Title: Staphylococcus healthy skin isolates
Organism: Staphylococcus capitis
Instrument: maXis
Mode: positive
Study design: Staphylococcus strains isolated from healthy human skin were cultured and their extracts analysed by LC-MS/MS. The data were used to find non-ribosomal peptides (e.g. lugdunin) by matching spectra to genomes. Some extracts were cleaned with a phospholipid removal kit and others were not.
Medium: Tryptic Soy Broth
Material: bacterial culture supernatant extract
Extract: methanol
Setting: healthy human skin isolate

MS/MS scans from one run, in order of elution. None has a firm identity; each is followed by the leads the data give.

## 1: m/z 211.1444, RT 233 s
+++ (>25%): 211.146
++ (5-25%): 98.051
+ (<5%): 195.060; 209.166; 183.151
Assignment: Ion formula C11H19N2O2+; adduct and structure open. A better scan would help confirm this.

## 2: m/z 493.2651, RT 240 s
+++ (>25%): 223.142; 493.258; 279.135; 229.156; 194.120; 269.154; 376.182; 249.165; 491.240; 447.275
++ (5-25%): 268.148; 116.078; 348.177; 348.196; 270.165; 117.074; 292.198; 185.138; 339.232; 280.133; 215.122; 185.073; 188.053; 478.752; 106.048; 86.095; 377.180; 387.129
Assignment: Fragments with one fitting formula: 106.048 C3H8NO3+, 86.095 C5H12N+.

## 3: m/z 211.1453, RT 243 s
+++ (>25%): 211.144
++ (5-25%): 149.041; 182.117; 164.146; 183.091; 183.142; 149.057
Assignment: Tentative composition C11H19N2O2+. A better scan would help confirm this.

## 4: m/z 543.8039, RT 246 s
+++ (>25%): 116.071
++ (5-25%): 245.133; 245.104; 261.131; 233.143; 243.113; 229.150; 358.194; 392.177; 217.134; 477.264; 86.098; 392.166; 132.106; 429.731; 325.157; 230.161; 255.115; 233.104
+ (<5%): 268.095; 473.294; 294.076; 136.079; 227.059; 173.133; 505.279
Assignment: Fragments with one fitting formula: 116.071 C5H10NO2+, 86.098 C5H12N+.

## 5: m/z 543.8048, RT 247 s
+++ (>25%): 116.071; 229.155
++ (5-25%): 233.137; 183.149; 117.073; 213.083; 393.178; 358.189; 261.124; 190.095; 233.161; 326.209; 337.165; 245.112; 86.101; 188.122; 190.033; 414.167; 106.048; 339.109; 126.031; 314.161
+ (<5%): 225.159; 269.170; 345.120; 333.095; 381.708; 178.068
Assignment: Fragments with one fitting formula: 116.071 C5H10NO2+, 106.048 C3H8NO3+.

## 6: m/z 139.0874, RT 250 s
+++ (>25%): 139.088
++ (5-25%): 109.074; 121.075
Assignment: Ion formula C7H11N2O+; adduct and structure open. A better scan would help confirm this.

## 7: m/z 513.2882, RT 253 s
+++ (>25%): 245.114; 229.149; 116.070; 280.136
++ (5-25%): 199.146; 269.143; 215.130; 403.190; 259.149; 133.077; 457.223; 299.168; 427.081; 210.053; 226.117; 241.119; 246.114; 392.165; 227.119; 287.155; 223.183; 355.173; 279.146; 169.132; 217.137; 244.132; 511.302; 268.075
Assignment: Losses from the precursor: C4H8 to 457.223. Fragments with one fitting formula: 116.070 C5H10NO2+.

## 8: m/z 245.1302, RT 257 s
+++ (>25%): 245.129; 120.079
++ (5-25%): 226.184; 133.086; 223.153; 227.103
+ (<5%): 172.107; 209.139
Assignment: Tentative composition C14H17N2O2+. A better scan would help confirm this.

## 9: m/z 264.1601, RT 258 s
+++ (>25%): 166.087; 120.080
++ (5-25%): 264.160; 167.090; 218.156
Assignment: Tentatively Phe-C6:0, CCCCCC(=O)NC(Cc1ccccc1)C(=O)O (C15H21NO3, [M+H]+). Class: Carboxylic acids and derivatives.
Chance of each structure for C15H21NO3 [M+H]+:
- Phe-C6:0, CCCCCC(=O)NC(Cc1ccccc1)C(=O)O, p=64%
- 2-(4-methylpentanoylamino)-3-phenylpropanoic acid, CC(C)CCC(=O)NC(Cc1ccccc1)C(=O)O, p=7%
- none of these, p=29%
Annotated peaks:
- 264.160 = C15H22NO3+ precursor
- 218.156 = C14H20NO+ loss of CH2O2
- 166.087 = C9H12NO2+ loss of C6H10O
- 120.080 = C8H10N+ loss of C7H12O3

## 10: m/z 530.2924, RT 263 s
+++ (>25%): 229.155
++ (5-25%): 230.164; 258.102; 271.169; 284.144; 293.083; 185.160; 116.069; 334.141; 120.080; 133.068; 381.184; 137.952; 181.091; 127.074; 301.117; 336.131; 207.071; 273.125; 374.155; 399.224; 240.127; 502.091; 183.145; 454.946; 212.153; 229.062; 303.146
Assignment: Fragments with one fitting formula: 116.069 C5H10NO2+.

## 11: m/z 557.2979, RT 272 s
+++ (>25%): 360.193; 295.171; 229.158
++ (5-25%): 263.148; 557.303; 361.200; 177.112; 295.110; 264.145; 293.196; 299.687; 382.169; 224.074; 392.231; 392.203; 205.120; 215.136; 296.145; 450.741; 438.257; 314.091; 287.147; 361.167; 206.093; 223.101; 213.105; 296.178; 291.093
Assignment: Ion C29H41N4O7+, likely [M+H]+ of C29H40N4O7; structure open. A better scan would help confirm this.
Annotated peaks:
- 557.303 = C29H41N4O7+ precursor
- 438.257 = C22H36N3O6+ loss of C7H5NO
- 392.231 = C24H30N3O2+ loss of C5H11NO5
- 295.171 = C20H23O2+
- 264.145 = C11H22NO6+
- 229.158 = C16H21O+
- 224.074 = C7H14NO7+
- 223.101 = C6H15N4O5+
- 206.093 = C10H12N3O2+

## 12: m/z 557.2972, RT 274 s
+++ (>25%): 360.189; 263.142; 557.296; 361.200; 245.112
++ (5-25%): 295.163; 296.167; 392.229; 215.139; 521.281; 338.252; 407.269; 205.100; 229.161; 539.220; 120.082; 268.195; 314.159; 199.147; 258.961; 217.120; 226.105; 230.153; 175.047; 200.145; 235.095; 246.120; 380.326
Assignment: Ion C29H41N4O7+, likely [M+H]+ of C29H40N4O7; structure open. A better scan would help confirm this.
Annotated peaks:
- 557.296 = C29H41N4O7+ precursor
- 521.281 = C29H37N4O5+ loss of 2 H2O
- 360.189 = C19H26N3O4+ loss of C10H15NO3
- 314.159 = C15H24NO6+
- 263.142 = C19H19O+
- 230.153 = C15H20NO+
- 229.161 = C16H21O+
- 215.139 = C10H19N2O3+
- 205.100 = C16H13+
- 200.145 = C14H18N+
- 199.147 = C15H19+
- 175.047 = C4H7N4O4+
- 120.082 = C8H10N+

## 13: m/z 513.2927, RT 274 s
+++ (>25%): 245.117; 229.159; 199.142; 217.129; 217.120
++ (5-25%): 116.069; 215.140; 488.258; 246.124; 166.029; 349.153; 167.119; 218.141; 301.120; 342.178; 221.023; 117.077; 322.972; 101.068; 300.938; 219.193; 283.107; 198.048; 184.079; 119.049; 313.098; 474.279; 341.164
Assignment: Fragments with one fitting formula: 167.119 C9H15N2O+, 116.069 C5H10NO2+.

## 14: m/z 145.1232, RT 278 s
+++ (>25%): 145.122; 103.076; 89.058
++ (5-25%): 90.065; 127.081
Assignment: Ion C8H17O2+, likely [M+H]+ of C8H16O2; structure open. A better scan would help confirm this.
Chance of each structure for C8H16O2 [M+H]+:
- octanoate, CCCCCCCC(=O)O, p=29%
- Methyl heptanoate, CCCCCCC(=O)OC, p=19%
- none of these, p=52%
Annotated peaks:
- 145.122 = C8H17O2+ precursor
- 103.076 = C5H11O2+ loss of C3H6

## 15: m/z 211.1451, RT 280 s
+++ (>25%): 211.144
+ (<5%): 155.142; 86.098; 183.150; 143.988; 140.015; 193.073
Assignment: Ion C11H19N2O2+, likely [M+H]+ of C11H18N2O2; structure open. Class: Carboxylic acids and derivatives. A better scan would help confirm this.
Chance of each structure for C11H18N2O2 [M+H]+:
- Cyclo(proline-leucine), CC(C)CC1NC(=O)C2CCCN2C1=O, p=28%
- CCCCC1NC(=O)C2CCCN2C1=O, p=4%
- none of these, p=68%
Annotated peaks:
- 211.144 = C11H19N2O2+ precursor
- 183.150 = C10H19N2O+ loss of CO
- 155.142 = C10H19O+ loss of CN2O
- 86.098 = C5H12N+ loss of C6H7NO2

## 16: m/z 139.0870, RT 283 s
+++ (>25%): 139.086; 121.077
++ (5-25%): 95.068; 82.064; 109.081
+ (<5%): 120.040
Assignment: Ion C7H11N2O+, likely [M+H]+ of C7H10N2O; structure open.
Chance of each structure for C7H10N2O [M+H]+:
- (5-cyclopropyl-1H-imidazol-2-yl)methanol, OCc1ncc(C2CC2)[nH]1, p=14%
- (4,6-dimethylpyrimidin-2-yl)methanol, Cc1cc(C)nc(CO)n1, p=7%
- (2-prop-2-enyl-1H-imidazol-5-yl)methanol, C=CCc1ncc(CO)[nH]1, p=5%
- none of these, p=74%
Annotated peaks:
- 139.086 = C7H11N2O+ precursor
- 121.077 = C7H9N2+ loss of H2O
- 82.064 = C5H8N+ loss of C2H3NO

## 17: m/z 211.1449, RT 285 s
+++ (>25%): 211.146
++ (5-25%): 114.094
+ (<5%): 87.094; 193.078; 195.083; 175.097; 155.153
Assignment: Ion formula C11H19N2O2+; adduct and structure open. A better scan would help confirm this.

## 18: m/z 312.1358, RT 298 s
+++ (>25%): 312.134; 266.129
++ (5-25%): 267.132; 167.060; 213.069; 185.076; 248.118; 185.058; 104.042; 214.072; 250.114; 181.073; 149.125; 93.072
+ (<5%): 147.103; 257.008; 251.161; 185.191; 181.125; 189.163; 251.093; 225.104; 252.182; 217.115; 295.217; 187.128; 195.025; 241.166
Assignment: Ion C17H18N3O3+, likely [M+H]+ of C17H17N3O3; structure open. A better scan would help confirm this.
Chance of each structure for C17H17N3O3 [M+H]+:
- CC(C)C(NC(=O)c1nccc2c1[nH]c1ccccc12)C(=O)O (in silico), p=7%
- CC(C)C(NC(=O)c1cc2c(cn1)[nH]c1ccccc12)C(=O)O, p=4%
- none of these, p=89%
Annotated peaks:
- 312.134 = C17H18N3O3+ precursor
- 266.129 = C16H16N3O+ loss of CH2O2
- 248.118 = C16H14N3+ loss of CH2O2 + H2O
- 225.104 = C14H13N2O+ loss of C3H5NO2
- 185.058 = C12H9O2+ loss of C5H9N3O
- 167.060 = C11H7N2+ loss of C6H11NO3

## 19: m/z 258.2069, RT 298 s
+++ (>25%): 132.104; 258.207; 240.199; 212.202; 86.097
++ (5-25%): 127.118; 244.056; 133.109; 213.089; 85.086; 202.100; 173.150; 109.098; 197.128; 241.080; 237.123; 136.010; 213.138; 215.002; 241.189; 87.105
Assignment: Ion C14H28NO3+, likely [M+H]+ of C14H27NO3; structure open.
